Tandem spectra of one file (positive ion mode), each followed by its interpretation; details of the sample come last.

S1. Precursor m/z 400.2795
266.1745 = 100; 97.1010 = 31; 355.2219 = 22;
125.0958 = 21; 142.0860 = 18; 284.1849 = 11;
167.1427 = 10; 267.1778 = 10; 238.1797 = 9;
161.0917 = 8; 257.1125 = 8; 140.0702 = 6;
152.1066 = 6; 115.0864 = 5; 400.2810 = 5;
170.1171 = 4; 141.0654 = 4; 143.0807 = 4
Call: Tentative formulas, best first: C20H38N3O5+ (95% of fragment height). The first would be C20H37N3O5 as [M+H]+. If C20H38N3O5+: fragment formulas: 355.2219 C18H31N2O5+, 284.1849 C15H26NO4+, 266.1745 C15H24NO3+, 257.1125 C11H17N2O5+, 238.1797 C14H24NO2+, 170.1171 C9H16NO2+, 167.1427 C11H19O+, 161.0917 C6H13N2O3+, 152.1066 C9H14NO+, 142.0860 C7H12NO2+, 141.0654 C6H9N2O2+, 140.0702 C7H10NO2+, 125.0958 C8H13O+, 115.0864 C5H11N2O+, 97.1010 C7H13+. Neutral losses: C2H7N to 355.2219. RT 4.5 min.

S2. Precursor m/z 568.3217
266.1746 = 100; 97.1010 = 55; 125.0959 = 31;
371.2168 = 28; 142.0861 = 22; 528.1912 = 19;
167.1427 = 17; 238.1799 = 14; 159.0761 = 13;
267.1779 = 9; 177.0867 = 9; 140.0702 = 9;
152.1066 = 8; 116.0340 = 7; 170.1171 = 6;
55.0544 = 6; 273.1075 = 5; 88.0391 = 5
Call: Tentative formulas, best first: C28H46N3O9+ (94% of fragment height). If C28H46N3O9+: main product ions: 371.2168 C18H31N2O6+, 273.1075 C11H17N2O6+, 266.1746 C15H24NO3+, 238.1799 C14H24NO2+, 177.0867 C6H13N2O4+, 170.1171 C9H16NO2+, 167.1427 C11H19O+, 159.0761 C6H11N2O3+, 152.1066 C9H14NO+, 142.0861 C7H12NO2+, 140.0702 C7H10NO2+, 125.0959 C8H13O+, 116.0340 C4H6NO3+, 97.1010 C7H13+, 88.0391 C3H6NO2+, 55.0544 C4H7+. RT 4.0 min.

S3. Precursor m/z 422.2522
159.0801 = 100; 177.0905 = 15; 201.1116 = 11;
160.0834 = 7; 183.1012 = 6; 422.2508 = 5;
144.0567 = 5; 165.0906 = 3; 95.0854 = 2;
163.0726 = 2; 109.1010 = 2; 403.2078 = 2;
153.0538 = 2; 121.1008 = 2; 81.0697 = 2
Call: Tentative composition C23H36NO6+. Confidence 0.86. RT 4.1 min.
Annotated peaks: 422.2508 C23H36NO6+ (precursor) | 201.1116 C10H17O4+ | 183.1012 C10H15O3+ | 177.0905 C11H13O2+ | 159.0801 C11H11O+

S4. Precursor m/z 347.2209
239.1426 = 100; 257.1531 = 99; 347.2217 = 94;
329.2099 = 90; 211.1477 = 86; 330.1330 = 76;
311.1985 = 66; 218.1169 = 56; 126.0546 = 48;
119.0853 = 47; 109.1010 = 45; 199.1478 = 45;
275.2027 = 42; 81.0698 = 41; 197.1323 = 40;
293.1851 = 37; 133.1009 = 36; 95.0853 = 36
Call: Composition C21H31O4+; not identified further. Confidence 1.00. RT 4.1 min.
Annotated peaks: 347.2217 C21H31O4+ (precursor) | 329.2099 C21H29O3+ (H2O lost) | 257.1531 C17H21O2+ (C4H10O2 lost) | 211.1477 C16H19+ (C5H12O4 lost) | 199.1478 C15H19+ (C6H12O4 lost) | 197.1323 C15H17+ (C6H14O4 lost) | 133.1009 C10H13+ | 119.0853 C9H11+ | 109.1010 C8H13+ | 95.0853 C7H11+ | 81.0698 C6H9+

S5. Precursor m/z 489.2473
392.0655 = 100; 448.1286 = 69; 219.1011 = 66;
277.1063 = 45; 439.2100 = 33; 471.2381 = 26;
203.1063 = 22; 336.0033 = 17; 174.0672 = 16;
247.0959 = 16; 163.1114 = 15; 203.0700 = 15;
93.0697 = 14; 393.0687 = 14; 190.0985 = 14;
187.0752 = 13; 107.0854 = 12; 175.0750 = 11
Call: Tentative composition C27H37O8+. Another ion of the same compound would help confirm this. Confidence 0.50. RT 4.3 min.
Annotated peaks: 471.2381 C27H35O7+ (H2O lost) | 439.2100 C26H31O6+ (CH6O2 lost) | 277.1063 C15H17O5+ | 247.0959 C14H15O4+ | 219.1011 C13H15O3+ | 203.1063 C13H15O2+ | 203.0700 C12H11O3+ | 190.0985 C12H14O2+• | 187.0752 C12H11O2+ | 175.0750 C11H11O2+ | 174.0672 C11H10O2+• | 163.1114 C11H15O+ | 107.0854 C8H11+ | 93.0697 C7H9+

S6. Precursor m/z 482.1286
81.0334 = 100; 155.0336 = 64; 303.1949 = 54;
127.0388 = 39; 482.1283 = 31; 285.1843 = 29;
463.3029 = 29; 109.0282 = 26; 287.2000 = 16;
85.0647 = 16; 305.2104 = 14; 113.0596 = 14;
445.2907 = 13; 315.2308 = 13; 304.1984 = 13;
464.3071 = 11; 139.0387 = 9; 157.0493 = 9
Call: Tentative composition C21H24NO12+. Confidence 0.53. RT 4.4 min.
Annotated peaks: 482.1283 C21H24NO12+ (precursor) | 157.0493 C7H9O4+ | 155.0336 C7H7O4+ | 139.0387 C7H7O3+ | 127.0388 C6H7O3+ | 113.0596 C6H9O2+ | 109.0282 C6H5O2+ | 85.0647 C5H9O+ | 81.0334 C5H5O+
Candidates for C21H20O12 [M+NH4]+, with the chance of each: O=C(OC1CC(O)(C(=O)O)CC(OC(=O)c2ccc(O)c(O)c2)C1O)c1ccc(O)c(O)c1 0.09 | O=C(OC1CC(O)(C(=O)O)CC(O)C1OC(=O)c1ccc(O)c(O)c1)c1ccc(O)c(O)c1 0.06 | not listed 0.85

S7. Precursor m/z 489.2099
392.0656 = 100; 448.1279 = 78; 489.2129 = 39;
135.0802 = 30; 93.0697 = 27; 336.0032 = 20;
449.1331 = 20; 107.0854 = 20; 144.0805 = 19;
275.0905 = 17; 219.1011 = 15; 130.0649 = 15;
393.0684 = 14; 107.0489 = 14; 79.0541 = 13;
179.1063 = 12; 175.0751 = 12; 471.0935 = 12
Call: Tentative composition C26H33O9+. A better scan would help confirm this. Some main peaks are unassigned, so the spectrum may be mixed. RT 4.0 min.

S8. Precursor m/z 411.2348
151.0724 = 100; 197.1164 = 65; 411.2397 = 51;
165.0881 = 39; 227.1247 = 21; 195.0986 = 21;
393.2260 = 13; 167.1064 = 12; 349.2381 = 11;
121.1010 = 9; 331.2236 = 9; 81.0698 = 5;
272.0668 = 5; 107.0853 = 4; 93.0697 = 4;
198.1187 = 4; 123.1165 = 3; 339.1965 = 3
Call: Tentative formulas, best first: C20H36NaO7+ (79% of fragment height). The first would be C20H36O7 as [M+Na]+. If C20H36NaO7+: main product ions: 331.2236 C19H32NaO3+, 227.1247 C10H20NaO4+, 197.1164 C11H17O3+, 195.0986 C9H16NaO3+, 167.1064 C10H15O2+, 165.0881 C8H14NaO2+, 151.0724 C7H12NaO2+, 107.0853 C8H11+, 81.0698 C6H9+. RT 4.0 min.

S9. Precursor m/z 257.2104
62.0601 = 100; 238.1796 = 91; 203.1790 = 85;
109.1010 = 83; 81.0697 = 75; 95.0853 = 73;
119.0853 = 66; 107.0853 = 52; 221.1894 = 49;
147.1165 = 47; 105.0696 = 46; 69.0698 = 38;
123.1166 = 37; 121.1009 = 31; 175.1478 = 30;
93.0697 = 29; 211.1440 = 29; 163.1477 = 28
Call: C15H29O3+; most likely C15H28O3 as [M+H]+. No structure assigned. Likely class: Prenol lipids. Confidence 0.94. RT 4.2 min.
Annotated peaks: 221.1894 C15H25O+ (2 H2O lost) | 203.1790 C15H23+ (3 H2O lost) | 175.1478 C13H19+ (C2H10O3 lost) | 163.1477 C12H19+ (C3H10O3 lost) | 123.1166 C9H15+ (C6H14O3 lost) | 119.0853 C9H11+ (C6H18O3 lost) | 109.1010 C8H13+ (C7H16O3 lost) | 107.0853 C8H11+ (C7H18O3 lost) | 105.0696 C8H9+ (C7H20O3 lost) | 95.0853 C7H11+ (C8H18O3 lost) | 93.0697 C7H9+ (C8H20O3 lost) | 81.0697 C6H9+ (C9H20O3 lost) | 69.0698 C5H9+ (C10H20O3 lost)

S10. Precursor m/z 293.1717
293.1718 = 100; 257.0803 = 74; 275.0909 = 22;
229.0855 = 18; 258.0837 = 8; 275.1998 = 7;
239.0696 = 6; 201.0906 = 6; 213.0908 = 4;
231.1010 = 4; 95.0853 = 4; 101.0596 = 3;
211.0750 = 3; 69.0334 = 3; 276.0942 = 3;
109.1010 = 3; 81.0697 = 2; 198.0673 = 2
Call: Tentative composition C15H26NaO4+. Some main peaks are unassigned, so the spectrum may be mixed. RT 4.0 min.

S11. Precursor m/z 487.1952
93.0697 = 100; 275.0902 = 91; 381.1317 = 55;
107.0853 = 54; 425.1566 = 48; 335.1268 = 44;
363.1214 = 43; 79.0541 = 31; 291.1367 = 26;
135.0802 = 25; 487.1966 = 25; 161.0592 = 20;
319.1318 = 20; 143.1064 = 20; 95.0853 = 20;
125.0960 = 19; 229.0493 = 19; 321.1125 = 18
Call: Tentative composition C26H31O9+. Confidence 0.79. RT 4.3 min.
Annotated peaks: 487.1966 C26H31O9+ (precursor) | 381.1317 C22H21O6+ (C4H10O3 lost) | 335.1268 C21H19O4+ (C5H12O5 lost) | 321.1125 C20H17O4+ (C6H14O5 lost) | 319.1318 C21H19O3+ (C5H12O6 lost) | 291.1367 C20H19O2+ (C6H12O7 lost) | 275.0902 C15H15O5+ | 229.0493 C13H9O4+ | 161.0592 C10H9O2+ | 143.1064 C8H15O2+ | 135.0802 C9H11O+ | 125.0960 C8H13O+ | 107.0853 C8H11+ | 95.0853 C7H11+ | 93.0697 C7H9+ | 79.0541 C6H7+

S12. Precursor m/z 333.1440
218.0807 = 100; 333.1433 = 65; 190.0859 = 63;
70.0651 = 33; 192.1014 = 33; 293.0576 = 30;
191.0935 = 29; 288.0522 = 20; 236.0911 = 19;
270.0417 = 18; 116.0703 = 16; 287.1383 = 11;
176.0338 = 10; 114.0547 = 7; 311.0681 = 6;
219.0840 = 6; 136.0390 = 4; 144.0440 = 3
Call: Reads as calcium adduct ion (CaC11H25N4O5+). Confidence 0.56. RT 4.1 min.

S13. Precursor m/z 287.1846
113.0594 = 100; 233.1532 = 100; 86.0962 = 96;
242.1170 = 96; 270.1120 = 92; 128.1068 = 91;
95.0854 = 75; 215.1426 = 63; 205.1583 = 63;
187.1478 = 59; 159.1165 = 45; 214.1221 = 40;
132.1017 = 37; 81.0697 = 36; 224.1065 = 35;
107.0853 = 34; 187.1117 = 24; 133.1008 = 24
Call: Neutral losses: 3 H2O to 233.1532. By mass alone: 128.1068 C7H14NO+, 113.0594 C6H9O2+, 107.0853 C8H11+, 95.0854 C7H11+, 86.0962 C5H12N+, 81.0697 C6H9+. Commonly read as 86.0962 (leucine or isoleucine immonium), though other structures fit. RT 4.0 min.

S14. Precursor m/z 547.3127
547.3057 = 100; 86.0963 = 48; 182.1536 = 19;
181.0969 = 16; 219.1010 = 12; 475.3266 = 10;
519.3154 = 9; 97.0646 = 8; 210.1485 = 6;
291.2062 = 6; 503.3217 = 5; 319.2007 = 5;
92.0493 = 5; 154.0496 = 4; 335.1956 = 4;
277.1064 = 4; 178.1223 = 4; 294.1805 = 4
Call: By mass alone: 154.0496 C7H8NO3+, 97.0646 C6H9O+, 92.0493 C6H6N+, 86.0963 C5H12N+. Commonly read as 86.0963 (leucine or isoleucine immonium), though other structures fit. RT 4.5 min.

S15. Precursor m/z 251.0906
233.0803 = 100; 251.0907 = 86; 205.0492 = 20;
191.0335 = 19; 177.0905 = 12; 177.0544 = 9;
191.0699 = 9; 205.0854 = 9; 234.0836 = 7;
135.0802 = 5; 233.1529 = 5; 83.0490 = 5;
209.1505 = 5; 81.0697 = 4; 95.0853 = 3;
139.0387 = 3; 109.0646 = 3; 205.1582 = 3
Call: [M+H]+ of C13H14O5; a weak lead is COc1cc(O)c2c(=O)oc(CC(C)O)cc2c1 or something close to it. Likely class: Isocoumarins and derivatives. Confidence 0.50. RT 4.2 min.
Annotated peaks: 251.0907 C13H15O5+ (precursor) | 233.0803 C13H13O4+ (H2O lost) | 205.0854 C12H13O3+ (CH2O2 lost) | 205.0492 C11H9O4+ (C2H6O lost) | 191.0699 C11H11O3+ (C2H4O2 lost) | 191.0335 C10H7O4+ (C3H8O lost) | 177.0905 C11H13O2+ (C2H2O3 lost) | 177.0544 C10H9O3+ (C3H6O2 lost) | 135.0802 C9H11O+ (C4H4O4 lost) | 83.0490 C5H7O+ (C8H8O4 lost)
Candidates for C13H14O5 [M+H]+, with the chance of each: Citrinin, CC1=C2C(=COC(C)C2C)C(=O)C(C(=O)O)=C1O 0.29 | COc1cc(O)c2c(=O)oc(CC(C)O)cc2c1 0.22 | not listed 0.49

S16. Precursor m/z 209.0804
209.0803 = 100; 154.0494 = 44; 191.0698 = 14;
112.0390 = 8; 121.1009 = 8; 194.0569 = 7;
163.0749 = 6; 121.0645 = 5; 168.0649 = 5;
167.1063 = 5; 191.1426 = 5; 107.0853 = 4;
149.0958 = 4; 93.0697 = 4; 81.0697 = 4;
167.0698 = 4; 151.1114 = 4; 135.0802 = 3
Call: C11H13O4+; most likely C11H12O4 as [M+H]+. No structure assigned. RT 4.1 min.

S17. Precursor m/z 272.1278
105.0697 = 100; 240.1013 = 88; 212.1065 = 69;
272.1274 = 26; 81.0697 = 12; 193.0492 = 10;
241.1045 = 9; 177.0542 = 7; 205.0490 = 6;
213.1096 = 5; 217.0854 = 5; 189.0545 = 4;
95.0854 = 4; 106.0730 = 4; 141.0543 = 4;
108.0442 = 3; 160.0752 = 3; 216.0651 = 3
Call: C16H18NO3+; most likely C16H17NO3 as [M+H]+. No structure assigned. Confidence 0.79. RT 4.4 min.
Annotated peaks: 272.1274 C16H18NO3+ (precursor) | 240.1013 C15H14NO2+ (CH4O lost) | 217.0854 C13H13O3+ (C3H5N lost) | 212.1065 C14H14NO+ (C2H4O2 lost) | 189.0545 C11H9O3+ (C5H9N lost) | 177.0542 C10H9O3+ (C6H9N lost) | 105.0697 C8H9+ (C8H9NO3 lost) | 95.0854 C7H11+ (C9H7NO3 lost) | 81.0697 C6H9+ (C10H9NO3 lost)

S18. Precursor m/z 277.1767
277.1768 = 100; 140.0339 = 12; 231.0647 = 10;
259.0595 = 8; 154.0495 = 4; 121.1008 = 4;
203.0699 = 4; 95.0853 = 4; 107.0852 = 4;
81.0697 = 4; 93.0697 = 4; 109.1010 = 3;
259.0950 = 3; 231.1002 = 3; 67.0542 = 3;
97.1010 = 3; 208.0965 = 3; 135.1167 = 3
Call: Tentative composition C15H26NaO3+. A better scan would help confirm this. RT 4.1 min.

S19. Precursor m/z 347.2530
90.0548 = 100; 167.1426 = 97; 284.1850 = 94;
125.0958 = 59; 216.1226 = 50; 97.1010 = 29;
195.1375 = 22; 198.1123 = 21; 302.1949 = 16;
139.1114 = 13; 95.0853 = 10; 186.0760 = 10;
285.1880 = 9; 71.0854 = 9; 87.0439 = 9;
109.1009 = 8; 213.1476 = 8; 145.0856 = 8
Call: Tentative composition C17H35N2O5+. A better scan would help confirm this. Confidence 0.72. RT 4.2 min.
Annotated peaks: 302.1949 C15H28NO5+ (C2H7N lost) | 284.1850 C15H26NO4+ (C2H9NO lost) | 216.1226 C10H18NO4+ (C7H17NO lost) | 213.1476 C12H21O3+ (C5H14N2O2 lost) | 186.0760 C8H12NO4+ (C9H23NO lost) | 167.1426 C11H19O+ (C6H16N2O4 lost) | 145.0856 C7H13O3+ | 139.1114 C9H15O+ | 125.0958 C8H13O+ | 109.1009 C8H13+ | 97.1010 C7H13+ | 95.0853 C7H11+ | 90.0548 C3H8NO2+ | 87.0439 C4H7O2+ | 71.0854 C5H11+

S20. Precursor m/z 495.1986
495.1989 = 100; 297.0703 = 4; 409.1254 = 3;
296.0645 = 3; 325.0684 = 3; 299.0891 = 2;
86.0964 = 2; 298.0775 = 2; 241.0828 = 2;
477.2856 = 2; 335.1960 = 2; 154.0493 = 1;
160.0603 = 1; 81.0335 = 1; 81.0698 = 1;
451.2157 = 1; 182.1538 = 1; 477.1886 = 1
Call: Neutral losses: H2O to 477.1886. By mass alone: 160.0603 C6H10NO4+, 154.0493 C7H8NO3+, 86.0964 C5H12N+, 81.0698 C6H9+, 81.0335 C5H5O+. Commonly read as 86.0964 (leucine or isoleucine immonium), though other structures fit. RT 4.4 min.

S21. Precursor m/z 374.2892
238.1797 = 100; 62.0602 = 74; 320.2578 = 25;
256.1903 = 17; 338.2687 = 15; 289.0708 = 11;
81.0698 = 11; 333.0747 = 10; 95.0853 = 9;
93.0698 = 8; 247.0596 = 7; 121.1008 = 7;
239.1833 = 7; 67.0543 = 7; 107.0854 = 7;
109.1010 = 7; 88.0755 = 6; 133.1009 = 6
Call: C20H40NO5+; most likely C20H39NO5 as [M+H]+. No structure assigned. Likely class: Organonitrogen compounds. Confidence 0.96. RT 4.4 min.
Annotated peaks: 338.2687 C20H36NO3+ (2 H2O lost) | 320.2578 C20H34NO2+ (3 H2O lost) | 256.1903 C14H26NO3+ (C6H14O2 lost) | 133.1009 C10H13+ | 109.1010 C8H13+ | 107.0854 C8H11+ | 95.0853 C7H11+ | 93.0698 C7H9+ | 88.0755 C4H10NO+ | 81.0698 C6H9+ | 67.0543 C5H7+ | 62.0602 C2H8NO+

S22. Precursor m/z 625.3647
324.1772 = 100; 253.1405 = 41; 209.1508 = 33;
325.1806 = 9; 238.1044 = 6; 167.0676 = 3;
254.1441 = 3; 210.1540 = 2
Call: Tentative composition C30H54N2NaO10+. Likely class: Carboxylic acids and derivatives. Confidence 0.80. RT 4.2 min.
Annotated peaks: 324.1772 C15H27NNaO5+ | 253.1405 C12H22NaO4+ | 238.1044 C10H17NNaO4+ | 209.1508 C11H22NaO2+

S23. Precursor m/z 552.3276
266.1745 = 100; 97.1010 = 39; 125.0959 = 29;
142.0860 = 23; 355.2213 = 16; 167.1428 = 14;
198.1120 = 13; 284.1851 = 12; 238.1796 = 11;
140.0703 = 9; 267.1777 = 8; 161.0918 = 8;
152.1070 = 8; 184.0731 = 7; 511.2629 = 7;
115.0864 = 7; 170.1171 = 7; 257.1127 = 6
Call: By mass alone: 170.1171 C9H16NO2+, 167.1428 C11H19O+, 161.0918 C6H13N2O3+, 152.1070 C9H14NO+, 142.0860 C7H12NO2+, 140.0703 C7H10NO2+, 125.0959 C8H13O+, 115.0864 C5H11N2O+, 97.1010 C7H13+. RT 4.5 min.

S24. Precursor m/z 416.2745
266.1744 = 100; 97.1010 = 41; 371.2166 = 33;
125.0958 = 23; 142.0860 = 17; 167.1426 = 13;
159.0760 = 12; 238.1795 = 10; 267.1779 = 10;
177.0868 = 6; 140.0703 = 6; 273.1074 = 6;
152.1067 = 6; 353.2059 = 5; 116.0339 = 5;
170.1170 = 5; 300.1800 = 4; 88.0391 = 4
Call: Tentative formulas, best first: C20H38N3O6+ (97% of fragment height). The first would be C20H37N3O6 as [M+H]+. If C20H38N3O6+: peaks explained: 371.2166 C18H31N2O6+, 353.2059 C18H29N2O5+, 300.1800 C15H26NO5+, 273.1074 C11H17N2O6+, 266.1744 C15H24NO3+, 238.1795 C14H24NO2+, 177.0868 C6H13N2O4+, 170.1170 C9H16NO2+, 167.1426 C11H19O+, 159.0760 C6H11N2O3+, 152.1067 C9H14NO+, 142.0860 C7H12NO2+, 140.0703 C7H10NO2+, 125.0958 C8H13O+, 116.0339 C4H6NO3+, 97.1010 C7H13+, 88.0391 C3H6NO2+. Neutral losses: C2H7N to 371.2166. RT 4.0 min.

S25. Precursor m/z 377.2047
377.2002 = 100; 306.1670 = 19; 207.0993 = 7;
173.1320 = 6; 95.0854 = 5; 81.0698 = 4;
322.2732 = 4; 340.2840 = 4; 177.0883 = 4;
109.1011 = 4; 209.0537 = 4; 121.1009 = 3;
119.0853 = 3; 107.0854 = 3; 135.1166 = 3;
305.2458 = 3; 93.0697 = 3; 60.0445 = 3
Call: By mass alone: 173.1320 C13H17+, 135.1166 C10H15+, 119.0853 C9H11+, 109.1011 C8H13+, 107.0854 C8H11+, 95.0854 C7H11+, 93.0697 C7H9+, 81.0698 C6H9+, 60.0445 C2H6NO+. RT 4.5 min.

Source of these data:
Organism or sample type: Alternaria
Mass spectrometer: Q Exactive
Method: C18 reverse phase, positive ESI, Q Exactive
Extract: ethyl acetate
Time: 3 weeks
Material: fungal culture extract
Title: Chemical and Genetic Fungal Diversity
Repository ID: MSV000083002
